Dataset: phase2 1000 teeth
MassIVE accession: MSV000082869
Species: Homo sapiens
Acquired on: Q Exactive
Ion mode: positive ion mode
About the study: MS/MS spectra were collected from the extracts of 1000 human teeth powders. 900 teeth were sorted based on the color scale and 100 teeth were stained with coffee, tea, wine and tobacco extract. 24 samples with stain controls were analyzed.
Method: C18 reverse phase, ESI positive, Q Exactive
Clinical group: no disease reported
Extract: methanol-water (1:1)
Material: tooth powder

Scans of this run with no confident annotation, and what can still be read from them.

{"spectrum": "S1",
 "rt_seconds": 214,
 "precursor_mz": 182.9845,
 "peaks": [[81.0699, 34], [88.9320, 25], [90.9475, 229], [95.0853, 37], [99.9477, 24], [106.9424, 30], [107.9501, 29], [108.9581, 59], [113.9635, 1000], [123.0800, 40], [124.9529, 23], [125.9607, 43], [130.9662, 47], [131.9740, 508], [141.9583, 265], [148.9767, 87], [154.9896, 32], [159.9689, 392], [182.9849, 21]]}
Likely inorganic or metal-containing ion.

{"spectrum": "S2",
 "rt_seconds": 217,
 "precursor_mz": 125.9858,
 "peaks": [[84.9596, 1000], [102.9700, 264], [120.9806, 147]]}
Reads as calcium adduct ion (CaC3H4NO2+).

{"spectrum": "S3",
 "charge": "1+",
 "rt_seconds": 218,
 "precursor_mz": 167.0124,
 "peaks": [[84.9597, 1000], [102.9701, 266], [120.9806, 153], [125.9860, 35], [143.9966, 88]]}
Likely inorganic or metal-containing ion.

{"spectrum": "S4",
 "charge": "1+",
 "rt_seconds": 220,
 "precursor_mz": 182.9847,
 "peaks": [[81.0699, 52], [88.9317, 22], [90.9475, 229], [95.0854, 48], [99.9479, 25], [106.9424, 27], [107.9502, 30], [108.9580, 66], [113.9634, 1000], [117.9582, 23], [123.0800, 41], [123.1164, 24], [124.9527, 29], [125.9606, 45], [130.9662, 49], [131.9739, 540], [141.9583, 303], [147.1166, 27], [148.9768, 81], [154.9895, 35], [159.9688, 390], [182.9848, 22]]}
Likely inorganic or metal-containing ion.

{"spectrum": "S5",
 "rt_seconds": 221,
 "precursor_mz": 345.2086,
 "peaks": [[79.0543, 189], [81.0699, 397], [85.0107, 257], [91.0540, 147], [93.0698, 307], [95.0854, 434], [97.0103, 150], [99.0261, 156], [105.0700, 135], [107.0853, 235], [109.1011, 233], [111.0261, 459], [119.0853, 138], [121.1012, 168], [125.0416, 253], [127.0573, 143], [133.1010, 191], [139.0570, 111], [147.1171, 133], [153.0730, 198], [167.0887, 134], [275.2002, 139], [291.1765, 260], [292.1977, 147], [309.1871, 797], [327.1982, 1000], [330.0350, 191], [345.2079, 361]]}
Losses from the precursor: H2O to 327.1982, 2 H2O to 309.1871, 3 H2O to 291.1765. By mass alone: 147.1171 C11H15+, 133.1010 C10H13+, 119.0853 C9H11+, 109.1011 C8H13+, 107.0853 C8H11+, 105.0700 C8H9+, 95.0854 C7H11+, 93.0698 C7H9+, 91.0540 C7H7+, 81.0699 C6H9+, 79.0543 C6H7+. Formula candidates: C18H33O4S+ 0.44. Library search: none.

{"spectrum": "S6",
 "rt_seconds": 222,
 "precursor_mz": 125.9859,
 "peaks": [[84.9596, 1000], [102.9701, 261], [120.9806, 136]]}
Reads as calcium adduct ion (CaC3H4NO2+).

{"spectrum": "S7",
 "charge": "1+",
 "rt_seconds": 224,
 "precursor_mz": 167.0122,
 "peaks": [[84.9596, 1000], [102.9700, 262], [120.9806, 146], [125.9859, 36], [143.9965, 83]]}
Likely inorganic or metal-containing ion.

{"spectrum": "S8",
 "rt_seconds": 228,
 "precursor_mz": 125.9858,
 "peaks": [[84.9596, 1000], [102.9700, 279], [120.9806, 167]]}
Reads as calcium adduct ion (CaC3H4NO2+).

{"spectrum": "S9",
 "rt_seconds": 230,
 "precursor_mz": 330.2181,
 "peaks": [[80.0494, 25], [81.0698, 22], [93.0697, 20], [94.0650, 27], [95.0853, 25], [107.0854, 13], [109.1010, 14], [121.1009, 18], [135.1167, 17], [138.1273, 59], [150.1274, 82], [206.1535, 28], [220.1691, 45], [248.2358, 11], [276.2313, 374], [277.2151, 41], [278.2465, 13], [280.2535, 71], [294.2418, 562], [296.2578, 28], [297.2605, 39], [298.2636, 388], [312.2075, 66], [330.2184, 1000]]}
Ion formula probably C18H33ClNO2+.
Fragment ions: m/z 80.0494 C5H6N+ | m/z 94.0650 C6H8N+ | m/z 95.0853 C7H11+ | m/z 138.1273 C9H16N+ (C9H17ClO2 lost) | m/z 150.1274 C10H16N+ (C8H17ClO2 lost) | m/z 276.2313 C18H30NO+ (H3ClO lost) | m/z 294.2418 C18H32NO2+ (HCl lost) | m/z 312.2075 C18H31ClNO+ (H2O lost) | m/z 330.2184 precursor

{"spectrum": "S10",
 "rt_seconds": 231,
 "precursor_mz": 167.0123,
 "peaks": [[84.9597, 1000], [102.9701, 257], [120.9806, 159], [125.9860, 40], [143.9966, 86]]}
Likely inorganic or metal-containing ion.

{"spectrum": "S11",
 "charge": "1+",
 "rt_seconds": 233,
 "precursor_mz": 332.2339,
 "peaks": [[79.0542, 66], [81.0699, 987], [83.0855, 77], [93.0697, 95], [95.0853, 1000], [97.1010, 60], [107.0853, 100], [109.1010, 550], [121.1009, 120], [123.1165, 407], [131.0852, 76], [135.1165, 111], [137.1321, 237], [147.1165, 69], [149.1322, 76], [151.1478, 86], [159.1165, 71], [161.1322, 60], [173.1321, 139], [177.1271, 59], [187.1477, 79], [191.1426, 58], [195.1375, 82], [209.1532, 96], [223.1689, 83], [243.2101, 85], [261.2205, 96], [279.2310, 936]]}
By mass alone: 173.1321 C13H17+, 161.1322 C12H17+, 159.1165 C12H15+, 151.1478 C11H19+, 149.1322 C11H17+, 147.1165 C11H15+, 137.1321 C10H17+, 135.1165 C10H15+, 131.0852 C10H11+, 109.1010 C8H13+, 107.0853 C8H11+, 97.1010 C7H13+, 95.0853 C7H11+, 93.0697 C7H9+, 83.0855 C6H11+, 81.0699 C6H9+, 79.0542 C6H7+. Formula candidates: C17H35NO3P+ 0.16. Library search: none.

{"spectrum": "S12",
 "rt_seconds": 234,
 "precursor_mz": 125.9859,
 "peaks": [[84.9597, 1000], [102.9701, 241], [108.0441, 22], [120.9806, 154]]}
Reads as calcium adduct ion (CaC3H4NO2+).

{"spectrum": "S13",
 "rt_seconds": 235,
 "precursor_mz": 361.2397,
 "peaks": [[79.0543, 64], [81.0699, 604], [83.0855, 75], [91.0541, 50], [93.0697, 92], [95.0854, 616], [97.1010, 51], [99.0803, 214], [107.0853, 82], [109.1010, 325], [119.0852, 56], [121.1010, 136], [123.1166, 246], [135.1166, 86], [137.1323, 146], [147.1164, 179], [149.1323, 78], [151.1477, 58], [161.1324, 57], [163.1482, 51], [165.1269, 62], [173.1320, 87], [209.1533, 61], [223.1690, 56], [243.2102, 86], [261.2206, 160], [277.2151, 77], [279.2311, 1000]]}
Formula candidates: C19H37O4S+ 0.66. If right, neutral C19H36O4S, [M+H]+. Under C19H37O4S+: fragment formulas: 279.2311 C18H31O2+, 277.2151 C18H29O2+, 261.2206 C18H29O+, 243.2102 C18H27+, 223.1690 C14H23O2+, 209.1533 C13H21O2+, 173.1320 C13H17+, 165.1269 C11H17O+, 163.1482 C12H19+, 161.1324 C12H17+, 151.1477 C11H19+, 149.1323 C11H17+, 147.1164 C11H15+, 137.1323 C10H17+, 135.1166 C10H15+, 119.0852 C9H11+, 109.1010 C8H13+, 107.0853 C8H11+, 99.0803 C6H11O+, 97.1010 C7H13+, 95.0854 C7H11+, 93.0697 C7H9+, 91.0541 C7H7+, 83.0855 C6H11+, 81.0699 C6H9+, 79.0543 C6H7+. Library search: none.

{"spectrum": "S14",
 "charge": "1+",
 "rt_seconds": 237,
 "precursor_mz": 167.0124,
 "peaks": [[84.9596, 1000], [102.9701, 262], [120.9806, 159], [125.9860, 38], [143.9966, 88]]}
Likely inorganic or metal-containing ion.

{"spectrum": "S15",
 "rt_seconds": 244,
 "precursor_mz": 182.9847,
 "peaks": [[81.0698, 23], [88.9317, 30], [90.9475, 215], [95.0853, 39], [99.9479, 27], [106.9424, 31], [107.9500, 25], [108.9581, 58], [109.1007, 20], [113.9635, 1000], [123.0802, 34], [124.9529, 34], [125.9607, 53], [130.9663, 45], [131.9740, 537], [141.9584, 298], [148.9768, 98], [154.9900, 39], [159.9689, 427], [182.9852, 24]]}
Likely inorganic or metal-containing ion.

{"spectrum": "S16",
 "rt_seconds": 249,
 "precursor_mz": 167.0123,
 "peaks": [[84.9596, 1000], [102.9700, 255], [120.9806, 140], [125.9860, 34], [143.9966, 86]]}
Likely inorganic or metal-containing ion.

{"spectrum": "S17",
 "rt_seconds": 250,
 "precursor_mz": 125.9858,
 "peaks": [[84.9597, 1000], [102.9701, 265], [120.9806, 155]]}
Reads as calcium adduct ion (CaC3H4NO2+).

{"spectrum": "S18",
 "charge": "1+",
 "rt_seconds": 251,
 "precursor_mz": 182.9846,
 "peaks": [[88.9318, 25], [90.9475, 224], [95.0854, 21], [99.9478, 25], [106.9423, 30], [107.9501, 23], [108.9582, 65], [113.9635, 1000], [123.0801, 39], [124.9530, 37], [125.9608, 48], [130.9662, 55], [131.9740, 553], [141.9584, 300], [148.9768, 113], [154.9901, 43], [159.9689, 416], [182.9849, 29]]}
Likely inorganic or metal-containing ion.

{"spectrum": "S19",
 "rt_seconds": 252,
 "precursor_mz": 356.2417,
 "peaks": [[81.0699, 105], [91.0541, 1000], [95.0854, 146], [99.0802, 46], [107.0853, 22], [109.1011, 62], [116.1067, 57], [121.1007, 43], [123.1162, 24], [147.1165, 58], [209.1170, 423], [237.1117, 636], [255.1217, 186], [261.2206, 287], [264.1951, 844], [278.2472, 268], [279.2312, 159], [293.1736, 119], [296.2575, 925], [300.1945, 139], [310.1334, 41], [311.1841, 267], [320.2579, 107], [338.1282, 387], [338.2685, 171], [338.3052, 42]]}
Composition C19H34NO5+; not identified further. This scan alone may not settle the call.
Fragment ions: m/z 81.0699 C6H9+ | m/z 91.0541 C7H7+ | m/z 95.0854 C7H11+ | m/z 99.0802 C6H11O+ | m/z 109.1011 C8H13+ | m/z 116.1067 C6H14NO+ | m/z 147.1165 C11H15+ | m/z 209.1170 C12H17O3+ (C7H17NO2 lost) | m/z 255.1217 C13H19O5+ (C6H15N lost) | m/z 261.2206 C18H29O+ (CH5NO4 lost) | m/z 264.1951 C16H26NO2+ (C3H8O3 lost) | m/z 278.2472 C18H32NO+ (CH2O4 lost) | m/z 279.2312 C18H31O2+ (CH3NO3 lost) | m/z 293.1736 C17H25O4+ (C2H9NO lost) | m/z 311.1841 C17H27O5+ (C2H7N lost)
